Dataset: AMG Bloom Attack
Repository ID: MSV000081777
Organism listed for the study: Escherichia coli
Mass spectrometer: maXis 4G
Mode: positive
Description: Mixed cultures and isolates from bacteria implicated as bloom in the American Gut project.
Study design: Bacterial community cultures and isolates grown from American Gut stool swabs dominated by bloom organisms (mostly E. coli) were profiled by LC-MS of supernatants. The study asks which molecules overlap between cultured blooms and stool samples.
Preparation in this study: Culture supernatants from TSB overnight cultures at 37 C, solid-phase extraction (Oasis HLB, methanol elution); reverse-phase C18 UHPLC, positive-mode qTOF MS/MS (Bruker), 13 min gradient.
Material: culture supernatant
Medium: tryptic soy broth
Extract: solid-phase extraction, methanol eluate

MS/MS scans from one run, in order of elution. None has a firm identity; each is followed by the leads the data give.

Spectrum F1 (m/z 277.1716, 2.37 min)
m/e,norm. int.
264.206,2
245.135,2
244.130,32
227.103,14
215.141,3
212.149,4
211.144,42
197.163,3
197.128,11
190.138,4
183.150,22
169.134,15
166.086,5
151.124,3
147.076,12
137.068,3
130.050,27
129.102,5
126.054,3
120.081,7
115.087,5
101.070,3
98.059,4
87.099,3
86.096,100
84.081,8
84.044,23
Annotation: Small ions: 115.087 C5H11N2O+, 86.096 C5H12N+, 84.081 C5H10N+. No confident formula. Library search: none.

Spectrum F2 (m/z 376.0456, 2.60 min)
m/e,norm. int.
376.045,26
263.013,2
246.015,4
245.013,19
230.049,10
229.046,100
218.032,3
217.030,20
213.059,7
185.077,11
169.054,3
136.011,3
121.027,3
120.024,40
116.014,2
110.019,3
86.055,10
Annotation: Candidate ion formulas, none certain: C12H14N3O9S+ (score 0.27, explains 92%); C15H15NNaO7S+ (score 0.17, explains 89%). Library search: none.

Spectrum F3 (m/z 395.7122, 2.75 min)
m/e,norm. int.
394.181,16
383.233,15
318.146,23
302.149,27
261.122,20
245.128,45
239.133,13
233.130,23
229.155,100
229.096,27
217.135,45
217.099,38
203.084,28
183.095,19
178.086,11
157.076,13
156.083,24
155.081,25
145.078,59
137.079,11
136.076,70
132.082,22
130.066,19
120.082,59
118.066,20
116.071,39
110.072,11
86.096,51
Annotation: Small ions: 130.066 C9H8N+, 118.066 C8H8N+, 116.071 C5H10NO2+, 86.096 C5H12N+. No confident formula. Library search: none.

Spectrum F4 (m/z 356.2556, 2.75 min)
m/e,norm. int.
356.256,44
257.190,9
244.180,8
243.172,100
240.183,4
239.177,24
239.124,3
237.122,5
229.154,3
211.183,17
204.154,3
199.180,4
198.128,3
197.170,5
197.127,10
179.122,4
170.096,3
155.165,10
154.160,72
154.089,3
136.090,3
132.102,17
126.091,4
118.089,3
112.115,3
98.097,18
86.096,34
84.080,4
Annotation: Likely formula C18H33N3O4 ([M+H]+, ion C18H34N3O4+). Likely class: Carboxylic acids and derivatives.
Assigned peaks: 356.256 = precursor; 244.180 = C15H22N3+ loss of C3H12O4; 239.177 = C13H23N2O2+ loss of C5H11NO2; 197.127 = C10H17N2O2+ loss of C8H17NO2; 154.160 = C10H20N+; 132.102 = C6H14NO2+; 98.097 = C6H12N+; 86.096 = C5H12N+

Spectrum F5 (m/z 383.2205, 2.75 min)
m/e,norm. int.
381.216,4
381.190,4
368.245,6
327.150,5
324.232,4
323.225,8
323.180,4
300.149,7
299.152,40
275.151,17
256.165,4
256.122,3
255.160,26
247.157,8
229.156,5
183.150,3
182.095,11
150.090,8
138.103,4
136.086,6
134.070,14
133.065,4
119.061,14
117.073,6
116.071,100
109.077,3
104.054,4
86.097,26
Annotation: Small ions: 116.071 C5H10NO2+, 86.097 C5H12N+. No confident formula. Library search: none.

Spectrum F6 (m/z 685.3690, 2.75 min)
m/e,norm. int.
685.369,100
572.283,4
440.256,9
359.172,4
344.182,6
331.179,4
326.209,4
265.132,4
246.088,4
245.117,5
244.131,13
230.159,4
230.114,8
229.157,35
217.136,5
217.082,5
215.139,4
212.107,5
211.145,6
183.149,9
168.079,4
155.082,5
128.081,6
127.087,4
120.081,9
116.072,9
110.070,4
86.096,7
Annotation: Small ions: 120.081 C8H10N+, 116.072 C5H10NO2+, 86.096 C5H12N+. No confident formula. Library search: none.

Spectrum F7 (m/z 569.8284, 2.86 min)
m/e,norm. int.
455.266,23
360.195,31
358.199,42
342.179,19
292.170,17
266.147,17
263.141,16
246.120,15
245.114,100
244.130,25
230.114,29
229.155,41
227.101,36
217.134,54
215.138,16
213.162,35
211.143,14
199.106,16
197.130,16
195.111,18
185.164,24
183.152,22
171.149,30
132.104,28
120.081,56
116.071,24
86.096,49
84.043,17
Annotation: Small ions: 116.071 C5H10NO2+, 86.096 C5H12N+. No confident formula. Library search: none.

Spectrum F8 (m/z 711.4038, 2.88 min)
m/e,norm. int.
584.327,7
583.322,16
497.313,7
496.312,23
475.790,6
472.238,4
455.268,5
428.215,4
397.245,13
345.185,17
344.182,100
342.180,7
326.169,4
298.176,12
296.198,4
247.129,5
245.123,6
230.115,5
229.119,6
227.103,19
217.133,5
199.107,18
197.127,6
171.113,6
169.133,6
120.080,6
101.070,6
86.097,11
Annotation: Small ions: 101.070 C4H9N2O+, 86.097 C5H12N+. No confident formula. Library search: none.

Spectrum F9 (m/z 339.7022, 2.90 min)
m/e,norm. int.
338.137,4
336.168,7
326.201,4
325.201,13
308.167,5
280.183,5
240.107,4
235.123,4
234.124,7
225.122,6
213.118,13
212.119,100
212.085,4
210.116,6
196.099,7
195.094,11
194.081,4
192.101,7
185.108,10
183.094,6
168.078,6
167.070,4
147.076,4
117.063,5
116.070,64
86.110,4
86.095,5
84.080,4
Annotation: Small ions: 116.070 C5H10NO2+, 86.095 C5H12N+. No confident formula. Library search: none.

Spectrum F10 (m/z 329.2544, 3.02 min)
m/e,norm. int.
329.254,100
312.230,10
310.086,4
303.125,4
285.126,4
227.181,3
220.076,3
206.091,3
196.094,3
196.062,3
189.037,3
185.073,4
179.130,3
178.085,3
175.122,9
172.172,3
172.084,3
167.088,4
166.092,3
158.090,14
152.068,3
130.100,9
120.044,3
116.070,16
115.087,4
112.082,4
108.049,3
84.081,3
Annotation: Ion formula probably C16H33N4O3+.

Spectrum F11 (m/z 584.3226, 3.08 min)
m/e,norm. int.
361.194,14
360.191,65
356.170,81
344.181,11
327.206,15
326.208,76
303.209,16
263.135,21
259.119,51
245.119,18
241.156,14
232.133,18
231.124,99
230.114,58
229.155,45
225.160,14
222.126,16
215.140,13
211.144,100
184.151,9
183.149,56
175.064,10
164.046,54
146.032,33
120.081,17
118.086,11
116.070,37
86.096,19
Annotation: Small ions: 120.081 C8H10N+, 118.086 C5H12NO2+, 116.070 C5H10NO2+, 86.096 C5H12N+. No confident formula. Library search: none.

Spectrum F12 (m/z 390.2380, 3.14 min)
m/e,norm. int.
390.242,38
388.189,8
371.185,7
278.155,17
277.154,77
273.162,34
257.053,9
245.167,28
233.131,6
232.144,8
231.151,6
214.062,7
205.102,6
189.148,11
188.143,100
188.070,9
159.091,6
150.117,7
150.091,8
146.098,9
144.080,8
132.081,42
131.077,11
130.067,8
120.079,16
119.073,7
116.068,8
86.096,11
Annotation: Ion formula probably C21H32N3O4+.
Assigned peaks: 390.242 = precursor; 277.154 = C15H21N2O3+ loss of C6H11NO; 273.162 = C16H21N2O2+ loss of C5H11NO2; 233.131 = C18H17+ loss of C3H15N3O4; 232.144 = C13H18N3O+ loss of C8H14O3; 231.151 = C14H19N2O+ loss of C7H13NO3; 214.062 = C11H8N3O2+ loss of C10H24O2; 205.102 = C16H13+ loss of C5H19N3O4; 188.143 = C13H18N+; 188.070 = C11H10NO2+; 159.091 = C10H11N2+; 150.091 = C9H12NO+; 144.080 = C10H10N+; 132.081 = C9H10N+; 86.096 = C5H12N+

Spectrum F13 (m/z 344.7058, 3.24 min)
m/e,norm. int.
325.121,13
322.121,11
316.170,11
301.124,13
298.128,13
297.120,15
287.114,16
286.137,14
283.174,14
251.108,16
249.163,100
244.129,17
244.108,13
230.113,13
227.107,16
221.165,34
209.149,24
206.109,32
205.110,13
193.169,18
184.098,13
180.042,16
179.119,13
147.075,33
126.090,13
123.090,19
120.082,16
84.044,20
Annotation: Small ions: 84.044 C4H6NO+. No confident formula. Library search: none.

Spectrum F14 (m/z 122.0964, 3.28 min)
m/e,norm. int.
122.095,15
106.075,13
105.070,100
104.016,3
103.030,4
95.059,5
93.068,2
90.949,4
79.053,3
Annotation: The ion is C8H12N+. Likely class: Benzene and substituted derivatives. A better scan would help confirm this.
Assigned peaks: 122.095 = precursor; 105.070 = C8H9+ loss of NH3

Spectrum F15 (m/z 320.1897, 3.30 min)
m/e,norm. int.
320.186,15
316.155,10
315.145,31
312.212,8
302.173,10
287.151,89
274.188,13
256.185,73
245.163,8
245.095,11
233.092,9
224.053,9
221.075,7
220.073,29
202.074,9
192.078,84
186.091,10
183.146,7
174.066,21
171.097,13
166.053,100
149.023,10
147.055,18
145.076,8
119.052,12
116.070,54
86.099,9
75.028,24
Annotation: The ion is C15H30NO4S+. A better scan would help confirm this.

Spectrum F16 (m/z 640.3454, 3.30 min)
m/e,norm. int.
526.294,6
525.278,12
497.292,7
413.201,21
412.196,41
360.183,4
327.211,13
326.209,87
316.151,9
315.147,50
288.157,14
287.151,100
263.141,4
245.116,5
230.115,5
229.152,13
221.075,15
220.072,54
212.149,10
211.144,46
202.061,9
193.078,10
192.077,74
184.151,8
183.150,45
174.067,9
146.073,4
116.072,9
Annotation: Likely formula C32H45N7O7 ([M+H]+, ion C32H46N7O7+). Likely class: Carboxylic acids and derivatives.
Assigned peaks: 525.278 = C27H37N6O5+ loss of C5H9NO2; 413.201 = C18H29N4O7+; 220.072 = C10H10N3O3+; 211.144 = C11H19N2O2+; 202.061 = C10H8N3O2+; 192.077 = C9H10N3O2+; 183.150 = C10H19N2O+; 116.072 = C5H10NO2+

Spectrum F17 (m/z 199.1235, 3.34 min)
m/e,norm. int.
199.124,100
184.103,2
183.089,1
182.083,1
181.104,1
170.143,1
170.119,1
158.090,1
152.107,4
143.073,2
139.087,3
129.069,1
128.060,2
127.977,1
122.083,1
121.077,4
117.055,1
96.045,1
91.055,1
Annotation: The ion is C13H15N2+. A better scan would help confirm this.

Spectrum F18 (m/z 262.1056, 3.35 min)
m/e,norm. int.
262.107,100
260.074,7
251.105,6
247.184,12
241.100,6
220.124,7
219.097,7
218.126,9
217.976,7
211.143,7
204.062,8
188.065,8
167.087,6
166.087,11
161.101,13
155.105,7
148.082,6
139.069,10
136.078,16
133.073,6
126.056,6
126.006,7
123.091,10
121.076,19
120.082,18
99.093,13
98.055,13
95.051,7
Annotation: The ion is C12H17NNaO4+. Another ion of the same compound would help confirm this.

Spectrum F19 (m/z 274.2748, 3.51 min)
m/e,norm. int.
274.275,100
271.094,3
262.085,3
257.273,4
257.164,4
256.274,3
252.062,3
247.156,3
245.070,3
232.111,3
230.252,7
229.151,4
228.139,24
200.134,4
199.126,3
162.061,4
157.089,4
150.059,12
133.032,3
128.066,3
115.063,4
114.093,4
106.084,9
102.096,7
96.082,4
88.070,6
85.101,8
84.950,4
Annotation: Ion formula probably C16H36NO2+. A better scan would help confirm this.
